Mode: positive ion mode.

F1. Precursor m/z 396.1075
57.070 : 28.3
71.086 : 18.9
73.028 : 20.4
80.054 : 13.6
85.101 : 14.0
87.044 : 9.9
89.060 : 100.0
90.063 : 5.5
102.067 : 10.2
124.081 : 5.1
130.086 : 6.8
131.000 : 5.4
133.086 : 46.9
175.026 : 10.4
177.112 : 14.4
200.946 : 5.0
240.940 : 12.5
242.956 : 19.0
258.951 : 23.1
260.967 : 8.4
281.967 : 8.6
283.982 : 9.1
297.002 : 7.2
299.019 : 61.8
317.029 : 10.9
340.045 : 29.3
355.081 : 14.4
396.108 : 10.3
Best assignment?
Precursor loses C4H8 to 340.045. Formula candidates: C21H18NO7+ (score 0.54, explains 75%); C13H22N3O9S+ (score 0.37, explains 87%). Under C21H18NO7+: main product ions: 355.081 C19H15O7+, 340.045 C17H10NO7+, 89.060 C4H9O2+, 87.044 C4H7O2+, 73.028 C3H5O2+, 57.070 C4H9+. RT = 408 s

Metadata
Source given for the study: built environment
Mass spectrometer: Q Exactive
Study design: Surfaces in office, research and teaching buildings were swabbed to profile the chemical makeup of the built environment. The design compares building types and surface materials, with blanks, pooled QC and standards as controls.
Setting: research building
Method: C18 positive ESI Q Exactive Plus
Surface location: floor_lab
Extract: 50% ethanol
Material: linoleum surface swab
Study: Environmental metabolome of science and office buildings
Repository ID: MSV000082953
